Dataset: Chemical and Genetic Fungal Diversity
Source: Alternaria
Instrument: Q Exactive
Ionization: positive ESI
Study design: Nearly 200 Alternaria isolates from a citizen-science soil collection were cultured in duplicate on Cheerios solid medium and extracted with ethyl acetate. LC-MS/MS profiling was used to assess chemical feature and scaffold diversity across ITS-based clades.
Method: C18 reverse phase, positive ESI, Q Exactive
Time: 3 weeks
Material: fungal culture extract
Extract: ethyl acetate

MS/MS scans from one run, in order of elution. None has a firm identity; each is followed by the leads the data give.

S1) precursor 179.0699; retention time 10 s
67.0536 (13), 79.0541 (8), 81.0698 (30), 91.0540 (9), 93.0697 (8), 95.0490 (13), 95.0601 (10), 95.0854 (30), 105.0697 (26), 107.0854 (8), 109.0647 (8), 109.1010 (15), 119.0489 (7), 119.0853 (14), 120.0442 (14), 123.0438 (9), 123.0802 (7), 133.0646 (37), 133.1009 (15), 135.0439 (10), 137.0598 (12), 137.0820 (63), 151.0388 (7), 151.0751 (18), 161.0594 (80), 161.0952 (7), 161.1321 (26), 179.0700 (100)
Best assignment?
Ion C10H11O3+, likely [M+H]+ of C10H10O3; structure open.
Fragment ions: 67.0536: C5H7+; 79.0541: C6H7+; 81.0698: C6H9+ (C4H2O3 lost); 91.0540: C7H7+ (C3H4O3 lost); 93.0697: C7H9+ (C3H2O3 lost); 95.0490: C6H7O+ (C4H4O2 lost); 95.0854: C7H11+ (C3O3 lost); 105.0697: C8H9+ (C2H2O3 lost); 107.0854: C8H11+ (C2O3 lost); 109.0647: C7H9O+ (C3H2O2 lost); 119.0489: C8H7O+ (C2H4O2 lost); 123.0438: C7H7O2+ (C3H4O lost); 123.0802: C8H11O+ (C2O2 lost); 133.0646: C9H9O+ (CH2O2 lost); 135.0439: C8H7O2+ (C2H4O lost); 137.0598: C8H9O2+ (C2H2O lost); 151.0388: C8H7O3+ (C2H4 lost); 151.0751: C9H11O2+ (CO lost); 161.0594: C10H9O2+ (H2O lost); 179.0700: C10H11O3+ (precursor)

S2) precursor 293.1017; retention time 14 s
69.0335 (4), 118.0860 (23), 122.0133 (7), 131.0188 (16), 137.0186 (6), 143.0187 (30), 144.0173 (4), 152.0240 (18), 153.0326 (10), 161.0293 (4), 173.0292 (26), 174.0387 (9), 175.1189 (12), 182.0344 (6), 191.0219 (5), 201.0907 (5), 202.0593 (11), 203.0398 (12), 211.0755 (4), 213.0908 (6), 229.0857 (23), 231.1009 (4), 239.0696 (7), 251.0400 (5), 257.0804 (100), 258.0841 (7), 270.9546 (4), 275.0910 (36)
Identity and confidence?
Tentatively Altenuene, COc1cc(O)c2c(c1)C1=CC(O)C(O)CC1(C)OC2=O or a related isomer (C15H16O6, [M+H]+).
Fragment ions: 201.0907: C13H13O2+ (C2H4O4 lost); 213.0908: C14H13O2+ (CH4O4 lost); 229.0857: C14H13O3+ (CH2O2 + H2O lost); 239.0696: C15H11O3+ (3 H2O lost); 257.0804: C15H13O4+ (2 H2O lost); 275.0910: C15H15O5+ (H2O lost)
Chance of each structure for C15H16O6 [M+H]+: Altenuene, COc1cc(O)c2c(c1)C1=CC(O)C(O)CC1(C)OC2=O, p=0.26; something else, p=0.74

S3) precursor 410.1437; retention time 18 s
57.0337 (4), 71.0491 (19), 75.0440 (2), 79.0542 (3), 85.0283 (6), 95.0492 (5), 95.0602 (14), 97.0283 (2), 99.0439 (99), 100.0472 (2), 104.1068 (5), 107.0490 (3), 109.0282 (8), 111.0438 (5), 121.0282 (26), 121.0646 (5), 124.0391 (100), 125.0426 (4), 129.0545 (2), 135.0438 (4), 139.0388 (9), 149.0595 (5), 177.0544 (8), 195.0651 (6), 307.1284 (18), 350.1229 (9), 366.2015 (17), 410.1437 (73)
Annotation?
Ion C19H24NO9+, likely [M]+ of C19H24NO9; structure open.
Fragment ions: 57.0337: C3H5O+; 71.0491: C4H7O+; 85.0283: C4H5O2+; 95.0492: C6H7O+; 99.0439: C5H7O2+; 104.1068: C5H14NO+; 109.0282: C6H5O2+; 111.0438: C6H7O2+; 121.0282: C7H5O2+; 121.0646: C8H9O+; 124.0391: C6H6NO2+; 135.0438: C8H7O2+; 139.0388: C7H7O3+; 149.0595: C9H9O2+; 177.0544: C10H9O3+; 195.0651: C10H11O4+; 350.1229: C17H20NO7+ (C2H4O2 lost); 410.1437: C19H24NO9+ (precursor)
Chance of each structure for C19H24NO9 [M]+: CCOC(=O)c1ccc[n+](C2OC(COC(C)=O)C(OC(C)=O)C2OC(C)=O)c1, p=0.38; something else, p=0.62

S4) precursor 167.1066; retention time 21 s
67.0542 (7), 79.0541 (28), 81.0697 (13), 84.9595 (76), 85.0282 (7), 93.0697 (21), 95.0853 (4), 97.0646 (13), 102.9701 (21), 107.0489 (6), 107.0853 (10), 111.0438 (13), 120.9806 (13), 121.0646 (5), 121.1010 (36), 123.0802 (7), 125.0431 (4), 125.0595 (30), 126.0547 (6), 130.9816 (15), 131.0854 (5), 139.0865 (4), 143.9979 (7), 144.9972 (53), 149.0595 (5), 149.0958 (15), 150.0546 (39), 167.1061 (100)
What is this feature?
Composition C10H15O2+; not identified further.

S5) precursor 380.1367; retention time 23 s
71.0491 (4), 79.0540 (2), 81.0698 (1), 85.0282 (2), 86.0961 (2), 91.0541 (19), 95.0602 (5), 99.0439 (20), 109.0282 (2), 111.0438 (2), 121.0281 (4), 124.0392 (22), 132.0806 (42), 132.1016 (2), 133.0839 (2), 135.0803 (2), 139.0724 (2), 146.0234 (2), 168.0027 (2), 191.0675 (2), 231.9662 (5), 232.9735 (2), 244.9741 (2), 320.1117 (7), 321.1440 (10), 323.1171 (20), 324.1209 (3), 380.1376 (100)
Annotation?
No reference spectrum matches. No confident formula. Fragments with one fitting formula: 135.0803 C9H11O+, 132.0806 C9H10N+, 124.0392 C6H6NO2+, 99.0439 C5H7O2+, 95.0602 C5H7N2+, 91.0541 C7H7+, 71.0491 C4H7O+. Commonly read as 91.0541 (benzyl or tropylium), though other structures fit.

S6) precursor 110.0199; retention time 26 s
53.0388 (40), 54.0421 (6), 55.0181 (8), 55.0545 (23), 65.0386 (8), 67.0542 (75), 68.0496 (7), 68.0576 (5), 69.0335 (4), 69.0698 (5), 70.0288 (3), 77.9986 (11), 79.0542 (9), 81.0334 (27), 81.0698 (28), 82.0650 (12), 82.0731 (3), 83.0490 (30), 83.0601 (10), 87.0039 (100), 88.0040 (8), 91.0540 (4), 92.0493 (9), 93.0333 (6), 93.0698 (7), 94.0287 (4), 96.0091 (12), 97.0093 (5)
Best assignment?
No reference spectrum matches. No confident formula. Fragments with one fitting formula: 65.0386 C5H5+, 55.0181 C3H3O+.

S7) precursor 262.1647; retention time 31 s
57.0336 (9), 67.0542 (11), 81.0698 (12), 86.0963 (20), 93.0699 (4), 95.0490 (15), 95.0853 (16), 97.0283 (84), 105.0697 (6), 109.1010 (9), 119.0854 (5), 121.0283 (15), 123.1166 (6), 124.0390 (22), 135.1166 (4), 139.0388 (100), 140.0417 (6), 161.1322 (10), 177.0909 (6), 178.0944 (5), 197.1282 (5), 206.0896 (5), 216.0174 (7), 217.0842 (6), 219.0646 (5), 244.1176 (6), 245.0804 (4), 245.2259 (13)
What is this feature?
Best ion formula, uncertain: C12H24NO5+. This ion alone may not settle the call.
Fragment ions: 57.0336: C3H5O+; 67.0542: C5H7+; 81.0698: C6H9+; 86.0963: C5H12N+; 93.0699: C7H9+; 95.0490: C6H7O+; 95.0853: C7H11+; 97.0283: C5H5O2+; 105.0697: C8H9+; 109.1010: C8H13+; 119.0854: C9H11+; 121.0283: C7H5O2+; 123.1166: C9H15+; 124.0390: C6H6NO2+; 135.1166: C10H15+; 139.0388: C7H7O3+; 177.0909: C11H13O2+ (CH11NO3 lost)

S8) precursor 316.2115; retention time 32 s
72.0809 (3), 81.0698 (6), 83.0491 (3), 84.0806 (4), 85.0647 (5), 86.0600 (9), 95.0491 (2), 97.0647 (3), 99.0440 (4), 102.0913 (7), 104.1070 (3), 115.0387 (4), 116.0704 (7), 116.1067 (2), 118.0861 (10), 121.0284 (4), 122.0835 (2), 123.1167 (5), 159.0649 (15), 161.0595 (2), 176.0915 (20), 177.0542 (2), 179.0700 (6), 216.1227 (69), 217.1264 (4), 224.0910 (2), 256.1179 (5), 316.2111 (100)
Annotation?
[M+H]+ of C16H29NO5; best candidate, uncertain: COC(=O)CCC(=O)OCCN1C(C)(C)CC(O)CC1(C)C.
Fragment ions: 81.0698: C6H9+; 84.0806: C5H10N+; 85.0647: C5H9O+; 86.0600: C4H8NO+; 99.0440: C5H7O2+; 102.0913: C5H12NO+; 104.1070: C5H14NO+; 115.0387: C5H7O3+; 116.0704: C5H10NO2+; 118.0861: C5H12NO2+; 121.0284: C7H5O2+; 123.1167: C9H15+; 159.0649: C7H11O4+; 176.0915: C7H14NO4+; 216.1227: C10H18NO4+; 316.2111: C16H30NO5+ (precursor)
Chance of each structure for C16H29NO5 [M+H]+: COC(=O)CCC(=O)OCCN1C(C)(C)CC(O)CC1(C)C, p=0.61; C=C(CC(=O)OC)OOCCN1C(C)(C)CC(O)CC1(C)C, p=0.06; COC(=O)CCC(=O)OCCN1C(C)(C)CCC(O)C1(C)C, p=0.03; something else, p=0.30
